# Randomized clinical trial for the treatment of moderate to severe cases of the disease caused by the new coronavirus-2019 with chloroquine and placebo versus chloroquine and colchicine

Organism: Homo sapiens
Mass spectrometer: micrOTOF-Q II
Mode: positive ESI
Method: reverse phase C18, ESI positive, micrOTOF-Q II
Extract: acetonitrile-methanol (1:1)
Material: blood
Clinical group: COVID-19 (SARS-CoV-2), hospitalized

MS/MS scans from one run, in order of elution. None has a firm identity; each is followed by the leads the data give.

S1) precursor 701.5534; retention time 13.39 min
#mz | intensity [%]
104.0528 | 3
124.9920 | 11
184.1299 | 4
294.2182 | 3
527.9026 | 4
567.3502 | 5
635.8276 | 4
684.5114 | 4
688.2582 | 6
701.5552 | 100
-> Ion formula probably C39H78N2O6P+. A better scan would help confirm this.

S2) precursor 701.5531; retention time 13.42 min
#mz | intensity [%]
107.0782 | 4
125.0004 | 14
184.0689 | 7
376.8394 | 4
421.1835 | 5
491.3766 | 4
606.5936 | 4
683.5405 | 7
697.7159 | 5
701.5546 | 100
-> Ion formula probably C39H78N2O6P+.

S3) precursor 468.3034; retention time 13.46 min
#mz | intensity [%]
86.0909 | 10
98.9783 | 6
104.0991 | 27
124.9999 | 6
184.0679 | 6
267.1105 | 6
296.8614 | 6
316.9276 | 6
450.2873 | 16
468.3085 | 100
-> Ion formula probably C22H47NO7P+. A better scan would help confirm this.

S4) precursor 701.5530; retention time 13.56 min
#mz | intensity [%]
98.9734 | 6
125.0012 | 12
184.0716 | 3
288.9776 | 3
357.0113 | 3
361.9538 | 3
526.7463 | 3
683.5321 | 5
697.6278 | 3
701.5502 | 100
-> Ion formula probably C39H78N2O6P+. A better scan would help confirm this.

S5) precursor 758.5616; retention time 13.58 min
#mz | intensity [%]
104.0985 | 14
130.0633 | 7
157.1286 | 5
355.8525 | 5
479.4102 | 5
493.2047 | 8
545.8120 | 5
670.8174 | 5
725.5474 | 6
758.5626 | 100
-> Ion formula probably C42H81NO8P+. A better scan would help confirm this.

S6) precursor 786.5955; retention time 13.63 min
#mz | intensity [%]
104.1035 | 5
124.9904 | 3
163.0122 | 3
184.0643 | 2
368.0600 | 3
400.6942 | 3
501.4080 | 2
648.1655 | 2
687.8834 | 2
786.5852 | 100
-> Ion formula probably C44H85NO8P+. A better scan would help confirm this.

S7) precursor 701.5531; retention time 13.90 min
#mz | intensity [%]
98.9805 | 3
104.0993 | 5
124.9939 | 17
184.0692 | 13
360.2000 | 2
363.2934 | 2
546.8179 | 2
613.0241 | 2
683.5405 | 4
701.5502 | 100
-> Ion formula probably C39H78N2O6P+. A better scan would help confirm this.

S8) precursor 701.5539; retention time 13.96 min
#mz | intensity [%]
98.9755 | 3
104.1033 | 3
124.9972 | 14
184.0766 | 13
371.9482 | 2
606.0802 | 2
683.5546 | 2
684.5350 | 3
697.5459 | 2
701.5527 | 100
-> C39H78N2O6P+; most likely C39H77N2O6P as [M+H]+. No structure assigned. Class: Sphingolipids. Estimated probability 0.74.
Annotated peaks: 124.9972: C4HN2O3+; 184.0766: C12H10NO+; 684.5350: C39H75NO6P+; 701.5527: C39H78N2O6P+ precursor

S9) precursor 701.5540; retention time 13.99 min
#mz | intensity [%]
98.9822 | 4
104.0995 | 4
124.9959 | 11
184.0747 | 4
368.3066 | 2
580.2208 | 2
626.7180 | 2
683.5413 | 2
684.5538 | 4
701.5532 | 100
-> Ion formula probably C39H78N2O6P+.

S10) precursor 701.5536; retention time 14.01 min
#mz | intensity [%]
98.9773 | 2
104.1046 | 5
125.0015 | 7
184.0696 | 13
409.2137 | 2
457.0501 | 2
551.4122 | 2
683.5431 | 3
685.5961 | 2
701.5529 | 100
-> Ion formula probably C39H78N2O6P+.

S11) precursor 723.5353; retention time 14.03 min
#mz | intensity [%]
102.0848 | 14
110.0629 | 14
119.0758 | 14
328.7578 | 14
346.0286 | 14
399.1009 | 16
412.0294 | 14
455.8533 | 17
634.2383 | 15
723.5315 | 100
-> Ion formula probably C39H77N2NaO6P+. This ion alone may not settle the call. Some main peaks are unassigned, so the spectrum may be mixed.

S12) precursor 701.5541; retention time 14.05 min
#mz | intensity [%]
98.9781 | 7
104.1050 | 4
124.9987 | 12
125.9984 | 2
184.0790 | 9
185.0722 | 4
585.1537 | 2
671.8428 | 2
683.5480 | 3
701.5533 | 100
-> Tentatively the lipid SM 34:2;O2 (C39H77N2O6P, [M+H]+). A better scan would help confirm this. Estimated probability 0.69.
Annotated peaks: 104.1050: C5H14NO+; 683.5480: C39H76N2O5P+; 701.5533: C39H78N2O6P+ precursor

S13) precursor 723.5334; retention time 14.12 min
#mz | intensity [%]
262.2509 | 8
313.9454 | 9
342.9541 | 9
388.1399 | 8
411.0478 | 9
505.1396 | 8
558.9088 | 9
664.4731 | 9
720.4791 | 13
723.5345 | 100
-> Ion formula probably C39H77N2NaO6P+. This ion alone may not settle the call.

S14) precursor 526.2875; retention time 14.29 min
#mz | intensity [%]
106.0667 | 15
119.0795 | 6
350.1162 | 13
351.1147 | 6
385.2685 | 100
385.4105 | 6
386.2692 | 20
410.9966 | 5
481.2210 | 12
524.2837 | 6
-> Ion formula probably C27H45NO7P+.

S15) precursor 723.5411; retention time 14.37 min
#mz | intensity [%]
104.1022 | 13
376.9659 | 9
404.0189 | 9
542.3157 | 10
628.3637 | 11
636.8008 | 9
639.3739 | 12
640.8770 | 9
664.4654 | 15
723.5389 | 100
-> Ion formula probably C39H77N2NaO6P+. This ion alone may not settle the call.

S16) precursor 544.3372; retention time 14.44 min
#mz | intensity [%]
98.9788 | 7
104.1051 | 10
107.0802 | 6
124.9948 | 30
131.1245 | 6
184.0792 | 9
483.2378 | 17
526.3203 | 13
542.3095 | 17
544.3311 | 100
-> Fragments with one fitting formula: 107.0802 C3H11N2O2+, 104.1051 C5H14NO+.

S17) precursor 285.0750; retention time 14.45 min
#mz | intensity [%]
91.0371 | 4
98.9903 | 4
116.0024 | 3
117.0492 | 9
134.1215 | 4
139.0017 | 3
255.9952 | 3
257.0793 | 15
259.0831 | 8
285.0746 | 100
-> Neutral losses: CO to 257.0793. Fragments with one fitting formula: 91.0371 C3H7O3+.

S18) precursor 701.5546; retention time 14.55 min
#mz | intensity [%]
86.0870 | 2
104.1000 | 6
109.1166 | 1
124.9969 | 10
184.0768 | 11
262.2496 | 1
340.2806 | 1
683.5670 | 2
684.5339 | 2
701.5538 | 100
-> Likely the lipid SM 34:2;O2 (C39H77N2O6P, [M+H]+). Estimated probability 0.74.
Annotated peaks: 124.9969: C4HN2O3+; 184.0768: C12H10NO+; 262.2496: C18H32N+; 340.2806: C20H38NO3+; 684.5339: C39H75NO6P+; 701.5538: C39H78N2O6P+ precursor

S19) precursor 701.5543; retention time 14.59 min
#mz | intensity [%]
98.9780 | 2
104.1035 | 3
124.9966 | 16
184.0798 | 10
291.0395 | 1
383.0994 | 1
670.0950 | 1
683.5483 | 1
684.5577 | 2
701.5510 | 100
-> Tentatively the lipid SM 34:2;O2 (C39H77N2O6P, [M+H]+). Estimated probability 0.57.
Annotated peaks: 124.9966: C4HN2O3+; 683.5483: C39H76N2O5P+; 701.5510: C39H78N2O6P+ precursor

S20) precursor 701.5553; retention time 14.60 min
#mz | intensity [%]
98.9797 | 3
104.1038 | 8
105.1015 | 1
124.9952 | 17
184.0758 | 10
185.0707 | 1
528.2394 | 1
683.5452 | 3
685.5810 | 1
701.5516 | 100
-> Ion formula C39H78N2O6P+; adduct and structure open.

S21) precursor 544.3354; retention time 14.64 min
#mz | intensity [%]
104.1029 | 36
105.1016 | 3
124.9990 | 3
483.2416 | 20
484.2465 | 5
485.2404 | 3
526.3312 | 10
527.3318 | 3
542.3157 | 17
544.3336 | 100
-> Ion formula probably C28H51NO7P+.

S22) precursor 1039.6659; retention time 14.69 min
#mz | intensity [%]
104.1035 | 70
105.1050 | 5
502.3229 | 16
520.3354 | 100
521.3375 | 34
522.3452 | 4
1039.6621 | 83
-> Ion formula C52H101N2O14P2+; adduct and structure open. This ion alone may not settle the call. Some main peaks are unassigned, so the spectrum may be mixed.

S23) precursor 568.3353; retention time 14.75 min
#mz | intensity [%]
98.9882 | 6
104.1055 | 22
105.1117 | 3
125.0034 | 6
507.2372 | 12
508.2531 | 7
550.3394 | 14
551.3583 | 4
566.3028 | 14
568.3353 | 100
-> Ion formula probably C30H51NO7P+. A better scan would help confirm this.

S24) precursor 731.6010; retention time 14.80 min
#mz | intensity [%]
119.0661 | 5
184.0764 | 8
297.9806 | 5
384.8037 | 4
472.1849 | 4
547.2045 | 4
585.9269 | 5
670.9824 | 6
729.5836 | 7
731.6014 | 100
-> Tentatively the lipid SM 36:1;O2 (C41H84N2O6P, [M]+).

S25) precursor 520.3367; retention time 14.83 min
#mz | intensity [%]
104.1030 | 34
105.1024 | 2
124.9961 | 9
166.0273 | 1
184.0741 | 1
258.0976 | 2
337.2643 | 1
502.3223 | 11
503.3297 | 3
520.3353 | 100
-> Ion formula C26H51NO7P+; adduct and structure open.

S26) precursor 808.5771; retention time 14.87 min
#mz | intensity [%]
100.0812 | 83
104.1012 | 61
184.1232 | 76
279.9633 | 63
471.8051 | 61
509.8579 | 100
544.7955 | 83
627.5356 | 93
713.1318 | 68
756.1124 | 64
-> Ion formula probably C44H84NNaO8P+. This ion alone may not settle the call. Some main peaks are unassigned, so the spectrum may be mixed.

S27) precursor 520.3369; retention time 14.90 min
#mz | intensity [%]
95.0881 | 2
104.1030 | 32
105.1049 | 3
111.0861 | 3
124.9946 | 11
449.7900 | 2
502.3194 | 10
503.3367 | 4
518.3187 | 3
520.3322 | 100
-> Ion formula probably C26H51NO7P+.

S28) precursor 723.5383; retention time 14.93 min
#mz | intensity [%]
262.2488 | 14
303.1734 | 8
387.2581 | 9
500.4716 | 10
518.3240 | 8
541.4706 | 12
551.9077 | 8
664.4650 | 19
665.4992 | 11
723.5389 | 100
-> Ion formula probably C39H77N2NaO6P+. This ion alone may not settle the call.

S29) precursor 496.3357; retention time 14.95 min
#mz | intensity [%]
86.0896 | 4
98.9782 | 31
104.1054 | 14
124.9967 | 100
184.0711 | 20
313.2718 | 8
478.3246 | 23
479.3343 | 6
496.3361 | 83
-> Ion formula C24H51NO7P+; adduct and structure open.

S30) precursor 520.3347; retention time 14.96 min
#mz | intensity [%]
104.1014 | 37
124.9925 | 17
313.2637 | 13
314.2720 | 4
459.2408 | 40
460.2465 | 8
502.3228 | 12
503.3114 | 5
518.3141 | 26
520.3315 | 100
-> Neutral losses: NH3 to 503.3114, H2O to 502.3228.

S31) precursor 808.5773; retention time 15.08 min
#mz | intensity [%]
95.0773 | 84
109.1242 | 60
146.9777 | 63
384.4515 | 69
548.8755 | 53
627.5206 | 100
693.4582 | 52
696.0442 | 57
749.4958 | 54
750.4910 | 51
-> Ion formula probably C44H84NNaO8P+. This ion alone may not settle the call. Some main peaks are unassigned, so the spectrum may be mixed.

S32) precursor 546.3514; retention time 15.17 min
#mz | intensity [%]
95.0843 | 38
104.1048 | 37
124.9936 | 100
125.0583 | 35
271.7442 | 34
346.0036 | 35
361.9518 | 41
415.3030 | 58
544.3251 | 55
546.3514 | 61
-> Ion formula probably C28H53NO7P+. A better scan would help confirm this. Some main peaks are unassigned, so the spectrum may be mixed.

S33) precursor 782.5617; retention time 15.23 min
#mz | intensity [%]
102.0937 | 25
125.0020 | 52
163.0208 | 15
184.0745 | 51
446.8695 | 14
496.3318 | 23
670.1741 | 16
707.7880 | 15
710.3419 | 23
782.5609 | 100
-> Ion formula probably C44H81NO8P+.

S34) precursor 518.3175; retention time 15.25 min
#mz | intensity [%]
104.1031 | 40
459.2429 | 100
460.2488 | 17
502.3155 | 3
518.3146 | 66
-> Likely the lipid LPC 16:0 (C24H50NO7P, [M+Na]+). A better scan would help confirm this. Estimated probability 0.71.
Annotated peaks: 459.2429: C21H41NaO7P+; 518.3146: C24H50NNaO7P+ precursor
